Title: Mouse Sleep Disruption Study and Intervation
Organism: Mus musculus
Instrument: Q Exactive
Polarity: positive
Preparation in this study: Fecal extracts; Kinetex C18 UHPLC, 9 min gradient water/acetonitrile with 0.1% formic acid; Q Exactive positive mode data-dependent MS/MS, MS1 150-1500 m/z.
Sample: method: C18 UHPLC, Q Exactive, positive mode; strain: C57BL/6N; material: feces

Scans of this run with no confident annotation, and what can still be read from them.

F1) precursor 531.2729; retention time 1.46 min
S [> 30 %] | 70.0654 [C4H8N+] 72.0811 [C4H10N+] 86.0966 [C5H12N+] 162.0551 [C9H8NO2+] 187.1075 [C8H15N2O3+] 217.1184
M [5–30 %] | 84.0444 [C4H6NO+] 101.0709 [C4H9N2O+] 102.0548 [C4H8NO2+] 143.0813 [C6H11N2O2+] 173.0922 [C7H13N2O3+] 190.0498 [C10H8NO3+] 208.0603 229.1178 [C10H17N2O4+]
Call: C22H39N6O9+; most likely C22H38N6O9 as [M+H]+. No structure assigned. A better scan would help confirm this.

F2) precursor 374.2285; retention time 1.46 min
S [> 30 %] | 86.0965 [C5H12N+] 199.1803 [C11H23N2O+]
M [5–30 %] | 70.0654 [C4H8N+] 72.0810 [C4H10N+] 129.1021 [C6H13N2O+] 148.0603 [C5H10NO4+] 227.1754 [C12H23N2O2+] 261.1440 [C11H21N2O5+]
W [≤ 5 %] | 84.0808 87.0999 110.0712 173.1287 200.1840 228.1792
Call: [M+H]+ of C17H31N3O6; a weak lead is Ile-Ile-Glu, CCC(C)C(N)C(=O)NC(C(=O)NC(CCC(=O)O)C(=O)O)C(C)CC or something close to it.
Chance of each structure for C17H31N3O6 [M+H]+: Ile-Ile-Glu, CCC(C)C(N)C(=O)NC(C(=O)NC(CCC(=O)O)C(=O)O)C(C)CC 16% | Leu-Leu-Glu, CC(C)CC(N)C(=O)NC(CC(C)C)C(=O)NC(CCC(=O)O)C(=O)O 10% | Ile-Leu-Glu, CCC(C)C(N)C(=O)NC(CC(C)C)C(=O)NC(CCC(=O)O)C(=O)O 7% | Leu-Ile-Glu, CCC(C)C(NC(=O)C(N)CC(C)C)C(=O)NC(CCC(=O)O)C(=O)O 5% | none of these 62%

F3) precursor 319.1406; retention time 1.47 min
S [> 30 %] | 70.0654 [C4H8N+] 72.0810 [C4H10N+] 85.0397 [C3H5N2O+] 86.0964 [C5H12N+] 132.0807 [C9H10N+] 187.0864 [C11H11N2O+] 216.1131 [C12H14N3O+] 244.1081 [C13H14N3O2+]
M [5–30 %] | 84.0808 [C5H10N+] 110.0711 [C5H8N3+] 113.1071 [C6H13N2+] 116.0705 [C5H10NO2+] 120.0809 [C8H10N+] 173.1284
Call: Likely NCC(=O)NC(Cc1c[nH]c2ccccc12)C(=O)NCC(=O)O or a close isomer (C15H18N4O4, [M+H]+). Class: Carboxylic acids and derivatives.
Chance of each structure for C15H18N4O4 [M+H]+: NCC(=O)NC(Cc1c[nH]c2ccccc12)C(=O)NCC(=O)O 75% | NC(Cc1c[nH]c2ccccc12)C(=O)NCC(=O)NCC(=O)O 4% | none of these 21%

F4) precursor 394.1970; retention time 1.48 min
S [> 30 %] | 72.0810 [C4H10N+] 120.0807 [C8H10N+] 219.1492 [C13H19N2O+]
M [5–30 %] | 70.0654 [C4H8N+] 84.0809 [C5H10N+] 86.0965 [C5H12N+] 110.0713 [C5H8N3+] 116.0706 [C5H10NO2+] 129.1021 [C6H13N2O+] 136.0756 [C8H10NO+] 148.0601 [C5H10NO4+] 220.1520 247.1445 [C14H19N2O2+] 295.1281 [C14H19N2O5+]
Call: [M+H]+ of C19H27N3O6; a weak lead is Val-Phe-Glu, CC(C)C(N)C(=O)NC(Cc1ccccc1)C(=O)NC(CCC(=O)O)C(=O)O or something close to it.
Chance of each structure for C19H27N3O6 [M+H]+: Val-Phe-Glu, CC(C)C(N)C(=O)NC(Cc1ccccc1)C(=O)NC(CCC(=O)O)C(=O)O 53% | none of these 47%

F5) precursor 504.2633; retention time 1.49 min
S [> 30 %] | 70.0654 [C4H8N+] 72.0811 [C4H10N+] 86.0965 [C5H12N+] 102.0552 [C4H8NO2+]
M [5–30 %] | 74.0602 [C3H8NO+] 84.0445 [C4H6NO+] 118.0862 [C5H12NO2+] 132.1018 [C6H14NO2+] 136.0756 [C8H10NO+] 159.0767 [C6H11N2O3+] 173.1282 [C8H17N2O2+] 187.0713 [C7H11N2O4+] 201.1228 [C9H17N2O3+] 243.1337 [C11H19N2O4+]
Call: Tentative composition C21H38N5O9+. This ion alone may not settle the call.

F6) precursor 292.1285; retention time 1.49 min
S [> 30 %] | 188.0704 [C11H10NO2+] 205.0971 [C11H13N2O2+]
M [5–30 %] | 60.0448 [C2H6NO+] 70.0654 [C4H8N+] 72.0810 [C4H10N+] 86.0965 [C5H12N+] 110.0713 [C5H8N3+] 115.0501 [C4H7N2O2+] 130.0650 [C9H8N+] 132.0807 [C9H10N+] 146.0597 [C9H8NO+] 189.0739 246.1227 [C13H16N3O2+] 292.1286 [precursor]
Call: Likely NC(CO)C(=O)NC(Cc1c[nH]c2ccccc12)C(=O)O or a close isomer (C14H17N3O4, [M+H]+). Class: Carboxylic acids and derivatives.
Chance of each structure for C14H17N3O4 [M+H]+: NC(CO)C(=O)NC(Cc1c[nH]c2ccccc12)C(=O)O 73% | none of these 27%

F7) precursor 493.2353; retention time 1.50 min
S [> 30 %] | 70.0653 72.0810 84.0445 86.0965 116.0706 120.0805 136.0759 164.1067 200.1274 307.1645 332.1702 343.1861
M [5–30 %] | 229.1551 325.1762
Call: Small ions: 120.0805 C8H10N+, 116.0706 C5H10NO2+, 86.0965 C5H12N+, 84.0445 C4H6NO+, 72.0810 C4H10N+, 70.0653 C4H8N+. Possible markers: 120.0805 (phenylalanine immonium), 86.0965 (leucine or isoleucine immonium), 84.0445 (glutamate or glutamine fragment). No confident formula. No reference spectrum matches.

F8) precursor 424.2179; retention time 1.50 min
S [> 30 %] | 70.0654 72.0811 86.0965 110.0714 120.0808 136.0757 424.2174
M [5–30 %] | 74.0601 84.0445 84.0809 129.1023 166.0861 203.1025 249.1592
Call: Small ions: 120.0808 C8H10N+, 86.0965 C5H12N+, 84.0809 C5H10N+, 84.0445 C4H6NO+, 74.0601 C3H8NO+, 72.0811 C4H10N+, 70.0654 C4H8N+. Possible markers: 120.0808 (phenylalanine immonium), 86.0965 (leucine or isoleucine immonium), 84.0809 (lysine or pipecolate immonium). No confident formula. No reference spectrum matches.

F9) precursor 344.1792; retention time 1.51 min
S [> 30 %] | 70.0654 [C4H8N+] 86.0965 [C5H12N+] 185.0919 [C8H13N2O3+]
M [5–30 %] | 72.0810 [C4H10N+] 110.0713 [C5H8N3+] 116.0705 [C5H10NO2+] 129.1022 [C6H13N2O+] 155.1178 [C8H15N2O+] 183.1125 [C9H15N2O2+] 200.1398 [C9H18N3O2+] 213.0868 [C9H13N2O4+] 228.1341 [C10H18N3O3+] 229.1546 [C11H21N2O3+] 344.1821 [precursor]
Call: [M+H]+ of C15H25N3O6; a weak lead is Asp-Pro-Ile, CCC(C)C(NC(=O)C1CCCN1C(=O)C(N)CC(=O)O)C(=O)O or something close to it.
Chance of each structure for C15H25N3O6 [M+H]+: Asp-Pro-Ile, CCC(C)C(NC(=O)C1CCCN1C(=O)C(N)CC(=O)O)C(=O)O 24% | Asp-Pro-Leu, CC(C)CC(NC(=O)C1CCCN1C(=O)C(N)CC(=O)O)C(=O)O 16% | none of these 60%

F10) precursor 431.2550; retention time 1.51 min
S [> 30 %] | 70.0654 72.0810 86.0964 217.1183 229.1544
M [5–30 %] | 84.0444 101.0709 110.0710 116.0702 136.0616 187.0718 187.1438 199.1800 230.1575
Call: Small ions: 116.0702 C5H10NO2+, 101.0709 C4H9N2O+, 86.0964 C5H12N+, 84.0444 C4H6NO+, 72.0810 C4H10N+, 70.0654 C4H8N+. Possible markers: 86.0964 (leucine or isoleucine immonium), 70.0654 (proline immonium). No confident formula. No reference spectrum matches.

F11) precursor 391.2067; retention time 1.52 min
S [> 30 %] | 86.0965 [C5H12N+] 110.0713 132.0806 [C9H10N+] 149.0233 [C8H5O3+] 230.1386 [C11H20NO4+] 307.1642 [C16H23N2O4+] 355.1864 [C17H27N2O6+]
M [5–30 %] | 70.0654 [C4H8N+] 72.0810 [C4H10N+] 116.0707 [C5H10NO2+] 156.0766 187.0865 [C11H11N2O+] 216.1133 [C14H16O2+•] 244.1075
Call: C17H31N2O8+; most likely C17H30N2O8 as [M+H]+. No structure assigned. Class: Carboxylic acids and derivatives. A better scan would help confirm this.
Chance of each structure for C17H30N2O8 [M+H]+: CC(C)CC(NCC(=O)C(O)C(O)C(O)CO)C(=O)N1CCCC1C(=O)O (in silico) 13% | none of these 87%

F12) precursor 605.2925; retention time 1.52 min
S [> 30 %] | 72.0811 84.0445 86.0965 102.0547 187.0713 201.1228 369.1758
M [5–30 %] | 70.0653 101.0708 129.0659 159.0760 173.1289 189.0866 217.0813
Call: Small ions: 159.0760 C6H11N2O3+, 102.0547 C4H8NO2+, 101.0708 C4H9N2O+, 86.0965 C5H12N+, 84.0445 C4H6NO+, 72.0811 C4H10N+, 70.0653 C4H8N+. Possible markers: 86.0965 (leucine or isoleucine immonium), 84.0445 (glutamate or glutamine fragment), 70.0653 (proline immonium). No confident formula. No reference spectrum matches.

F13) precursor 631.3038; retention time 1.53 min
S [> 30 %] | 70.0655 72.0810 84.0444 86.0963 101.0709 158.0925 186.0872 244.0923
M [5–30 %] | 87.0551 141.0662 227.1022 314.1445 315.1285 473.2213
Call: Small ions: 101.0709 C4H9N2O+, 87.0551 C3H7N2O+, 86.0963 C5H12N+, 84.0444 C4H6NO+, 72.0810 C4H10N+, 70.0655 C4H8N+. Possible markers: 86.0963 (leucine or isoleucine immonium), 84.0444 (glutamate or glutamine fragment), 70.0655 (proline immonium). No confident formula. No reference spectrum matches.

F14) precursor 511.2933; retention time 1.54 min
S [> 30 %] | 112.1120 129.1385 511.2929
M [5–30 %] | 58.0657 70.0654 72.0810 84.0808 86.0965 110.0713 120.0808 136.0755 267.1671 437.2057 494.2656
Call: Neutral losses: NH3 to 494.2656. Small ions: 129.1385 C7H17N2+, 120.0808 C8H10N+, 112.1120 C7H14N+, 86.0965 C5H12N+, 84.0808 C5H10N+, 72.0810 C4H10N+, 70.0654 C4H8N+, 58.0657 C3H8N+. Possible markers: 86.0965 (leucine or isoleucine immonium), 84.0808 (lysine or pipecolate immonium), 70.0654 (proline immonium). Formula candidates: C28H39N4O5+ 0.16. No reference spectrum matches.

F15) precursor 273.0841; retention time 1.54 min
S [> 30 %] | 273.0843 [precursor]
M [5–30 %] | 70.0654 [C4H8N+] 72.0810 [C4H10N+] 84.0808 [C5H10N+] 86.0965 110.0712 116.0703 [C5H10NO2+] 120.0806 [C8H10N+] 129.1019 231.0453 232.9279
W [≤ 5 %] | 84.0444 [C4H6NO+] 130.0653 [C9H8N+] 175.1186
Call: Tentative composition C12H14N2NaO4+. This ion alone may not settle the call.
